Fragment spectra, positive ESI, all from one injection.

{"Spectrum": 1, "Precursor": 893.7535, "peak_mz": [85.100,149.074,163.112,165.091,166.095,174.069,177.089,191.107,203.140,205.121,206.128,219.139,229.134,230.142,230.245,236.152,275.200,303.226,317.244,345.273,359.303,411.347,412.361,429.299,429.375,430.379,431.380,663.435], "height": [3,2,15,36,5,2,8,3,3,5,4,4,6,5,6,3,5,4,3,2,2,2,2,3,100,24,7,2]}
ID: The ion is C58H101O6+. This scan alone may not settle the call. Elutes at 15.3 min.

{"Spectrum": 2, "Precursor": 675.5555, "peak_mz": [107.084,135.118,147.115,149.132,161.132,163.148,175.146,193.121,195.137,201.161,207.137,215.179,221.155,229.156,235.163,243.210,247.171,247.243,261.184,265.249,275.199,283.260,311.273,321.256,339.269,357.278,358.281,435.289], "height": [5,4,5,7,4,4,6,5,6,6,3,7,4,3,4,4,7,7,7,5,6,7,11,6,15,100,25,4], "annotation": ["C8H11+","","","C11H17+","C12H17+","C12H19+","","C12H17O2+","C12H19O2+","","","C16H23+","","","","","","C18H31+","C17H25O2+","","C18H27O2+","","C23H35+","C24H33+","","C24H37O2+","",""]}
ID: Ion C42H75O6+, likely [M+H]+ of C42H74O6; structure open. Likely class: Steroids and steroid derivatives. Elutes at 15.3 min.
Chance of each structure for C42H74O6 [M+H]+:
- 0.08 CCCCCCC(O)CCCCCCCCCCC(=O)OC1CCC2(C)C(CCC3C2CC(O)C2(C)C(C(C)CCC(=O)O)CCC32)C1 (in silico)
- 0.06 CCCCCCC(O)CCCCCCCCCCC(=O)OC1CCC2(C)C(C1)CC(O)C1C2CCC2(C)C(C(C)CCC(=O)O)CCC12 (in silico)
- 0.86 something else

{"Spectrum": 3, "Precursor": 697.5344, "peak_mz": [81.069,151.071,176.154,177.163,225.078,243.209,293.134,301.246,313.196,319.266,323.255,324.264,357.283,397.274,401.264,467.306,496.265,599.504,608.400,631.500,664.455,697.537], "height": [4,6,4,4,5,6,4,5,5,4,30,6,4,4,55,5,4,5,4,4,4,100], "annotation": ["","","","C13H21+","","C18H27+","C14H22NaO5+","","","","C18H36NaO3+","","","","C23H38NaO4+","","","C39H67O4+ (loss of C3H7NaO2)","","","","precursor"]}
ID: Ion C42H74NaO6+, likely [M+Na]+ of C42H74O6; structure open. This ion alone may not settle the call. Elutes at 15.4 min.

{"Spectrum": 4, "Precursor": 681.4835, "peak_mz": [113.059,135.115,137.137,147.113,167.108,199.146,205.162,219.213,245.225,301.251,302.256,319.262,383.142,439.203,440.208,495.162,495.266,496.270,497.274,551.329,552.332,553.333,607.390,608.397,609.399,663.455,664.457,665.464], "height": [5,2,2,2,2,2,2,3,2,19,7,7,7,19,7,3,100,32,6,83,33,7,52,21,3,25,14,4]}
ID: Tentatively Tris(2,4-di-tert-butylphenyl)phosphate, CC(C)(C)c1ccc(OP(=O)(Oc2ccc(C(C)(C)C)cc2C(C)(C)C)Oc2ccc(C(C)(C)C)cc2C(C)(C)C)c(C(C)(C)C)c1 (C42H63O4P, [M+NH4]+). What was isolated is the M+1 isotope of that ion. Elutes at 15.4 min.

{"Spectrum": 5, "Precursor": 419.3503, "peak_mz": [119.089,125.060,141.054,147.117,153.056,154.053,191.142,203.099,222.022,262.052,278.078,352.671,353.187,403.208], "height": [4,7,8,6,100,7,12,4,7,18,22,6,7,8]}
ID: Ion formula probably C27H47O3+. This scan alone may not settle the call. Elutes at 15.4 min.

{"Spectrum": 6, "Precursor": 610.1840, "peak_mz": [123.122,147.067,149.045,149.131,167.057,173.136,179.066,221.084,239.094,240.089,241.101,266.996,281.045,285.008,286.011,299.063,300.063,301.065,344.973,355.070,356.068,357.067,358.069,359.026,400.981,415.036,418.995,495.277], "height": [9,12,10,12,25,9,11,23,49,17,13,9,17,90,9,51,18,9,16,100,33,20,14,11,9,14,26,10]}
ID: Reads as siloxane background ion. Elutes at 15.4 min.

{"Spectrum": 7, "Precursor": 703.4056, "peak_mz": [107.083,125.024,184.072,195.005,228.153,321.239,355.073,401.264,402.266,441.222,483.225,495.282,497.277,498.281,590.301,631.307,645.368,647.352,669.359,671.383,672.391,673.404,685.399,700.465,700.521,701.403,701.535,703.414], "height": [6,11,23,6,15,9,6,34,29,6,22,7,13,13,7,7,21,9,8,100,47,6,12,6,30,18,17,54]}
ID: Neutral losses: CH4O to 671.383. Low-mass fragments fit 125.024 C6H5O3+. Elutes at 15.5 min.

{"Spectrum": 8, "Precursor": 699.5120, "peak_mz": [184.072,206.137,228.148,321.241,322.247,323.184,323.261,401.212,401.266,402.272,415.245,497.270,501.240,513.236,514.254,536.300,537.275,569.312,570.307,593.332,597.487,625.362,626.373,645.357,671.380,696.523,697.523,699.515], "height": [19,6,7,59,12,5,6,6,100,24,8,5,5,12,5,5,5,12,8,6,11,12,6,8,22,16,21,99], "annotation": ["C9H12O4+•","","","C20H33O3+","","","","","","","C23H36NaO5+","","","","","","","","","","","","","","","","","precursor"]}
ID: Ion formula probably C41H72NaO7+. This scan alone may not settle the call. Elutes at 15.5 min.

{"Spectrum": 9, "Precursor": 673.5385, "peak_mz": [97.099,109.104,135.122,137.131,141.130,149.132,161.131,163.151,177.130,189.169,195.132,211.147,215.179,243.214,247.174,255.215,261.189,263.236,265.255,281.245,299.255,301.215,321.265,339.269,357.276,358.284,671.342,671.419], "height": [8,9,7,7,16,11,15,8,8,11,8,8,19,8,9,7,9,8,14,9,45,6,11,9,100,19,8,6], "annotation": ["","","","","","C11H17+","C12H17+","","","","","C16H19+","C16H23+","","","","","C18H31O+","","","","C20H29O2+","","","C24H37O2+","C24H38O2+•","",""]}
ID: Ion formula probably C42H73O6+. Elutes at 15.5 min.

{"Spectrum": 10, "Precursor": 751.5847, "peak_mz": [135.115,137.055,147.119,161.131,163.152,177.158,189.170,193.127,203.178,215.181,221.156,243.215,247.169,289.212,321.265,339.271,340.268,357.277,358.283,359.293,375.253,461.325,481.266,527.256,627.460,709.370,711.364,729.488], "height": [6,4,11,6,8,6,6,4,5,13,4,6,9,5,5,8,12,100,22,24,6,4,4,4,16,6,5,4], "annotation": ["","","","C12H17+","","","","","C15H23+","","","","C16H23O2+","","","","","C24H37O2+","","C24H39O2+","C23H35O4+","C28H45O5+","","","C39H63O6+","","",""]}
ID: Ion formula probably C48H79O6+. This scan alone may not settle the call. Elutes at 15.8 min.

{"Spectrum": 11, "Precursor": 733.5759, "peak_mz": [135.116,149.132,157.123,161.130,175.147,177.168,189.166,195.136,196.140,215.179,221.123,226.954,235.168,243.212,245.225,247.169,249.185,261.186,321.259,322.273,339.267,340.268,357.240,357.279,358.283,359.295,360.296,505.385], "height": [6,8,6,9,7,6,9,23,6,5,5,6,8,7,6,11,9,6,6,6,10,6,7,100,22,41,10,8], "annotation": ["C10H15+","C11H17+","C9H17O2+","","C13H19+","","","","","C16H23+","","","C15H23O2+","","C18H29+","C16H23O2+","C16H25O2+","","","","C24H35O+","","C23H33O3+","C24H37O2+","","C24H39O2+","","C31H53O5+"]}
ID: Ion formula probably C48H77O5+. Elutes at 15.8 min.
Chance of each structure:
- 0.09 CCC=CCC=CCC=CCC=CCC=CCCCCCCCC(=O)OC1CCC2(C)C(CCC3C2CC(O)C2(C)C(C(C)CCC(=O)O)CCC32)C1 as [M+H]+
- 0.08 CC(CCC(=O)O)C1CCC2C3CCC4CC(OC(=O)CCC(C)C5CCC6C7CCC8CC(O)CCC8(C)C7CC(O)C56C)CCC4(C)C3CCC12C as [M+H-H2O]+
- 0.05 CC(CCC(=O)OC1CCC2(C)C(C1)CC(O)C1C2CCC2(C)C(C(C)CCC(=O)O)CCC12)C1CCC2C3C(O)CC4CCCCC4(C)C3CCC12C as [M+H-H2O]+
- 0.05 CC(CCC(=O)OC1CCC2(C)C(CCC3C2CC(O)C2(C)C(C(C)CCC(=O)O)CCC32)C1)C1CCC2C3CCC4CC(O)CCC4(C)C3CCC12C as [M+H-H2O]+
- 0.04 CC(CCC(=O)OC1CCC2(C)C(C1)CC(O)C1C2CCC2(C)C(C(C)CCC(=O)O)CCC12)C1CCC2C3CCC4CC(O)CCC4(C)C3CCC12C as [M+H-H2O]+ (in silico)
- 0.69 something else

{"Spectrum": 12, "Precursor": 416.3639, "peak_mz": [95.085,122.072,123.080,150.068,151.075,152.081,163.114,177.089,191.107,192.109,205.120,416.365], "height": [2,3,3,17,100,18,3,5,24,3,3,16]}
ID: Formula candidates: C24H51NO2P+ (score 0.09, explains 51%). Elutes at 15.8 min.

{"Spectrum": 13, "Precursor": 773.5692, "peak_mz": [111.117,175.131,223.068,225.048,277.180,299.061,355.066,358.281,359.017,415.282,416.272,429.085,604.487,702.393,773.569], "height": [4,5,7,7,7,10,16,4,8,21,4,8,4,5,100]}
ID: Ion formula probably C48H78NaO6+. This ion alone may not settle the call. Elutes at 15.8 min.

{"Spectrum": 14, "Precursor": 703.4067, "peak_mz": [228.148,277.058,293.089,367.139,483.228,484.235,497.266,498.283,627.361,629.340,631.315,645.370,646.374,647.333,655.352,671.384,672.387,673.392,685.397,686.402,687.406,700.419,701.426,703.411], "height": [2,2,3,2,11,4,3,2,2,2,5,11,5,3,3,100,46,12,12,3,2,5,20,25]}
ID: Neutral losses: H2O to 685.397, CH4O to 671.384. Elutes at 16.2 min.

{"Spectrum": 15, "Precursor": 683.5198, "peak_mz": [125.020,137.058,299.239,401.265,402.266,403.280,495.270,496.269,581.484,683.521], "height": [2,2,2,100,28,15,3,2,2,71], "annotation": ["","","","","","C23H40NaO4+","","","","precursor"]}
ID: Ion C41H72NaO6+, likely [M+Na]+ of C41H72O6; structure open. This scan alone may not settle the call. Elutes at 16.9 min.

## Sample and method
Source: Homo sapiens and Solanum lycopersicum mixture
Instrument: maXis
Extract: 70/30 methanol/water, SPE Oasis HLB
Serum percent: 20
Material: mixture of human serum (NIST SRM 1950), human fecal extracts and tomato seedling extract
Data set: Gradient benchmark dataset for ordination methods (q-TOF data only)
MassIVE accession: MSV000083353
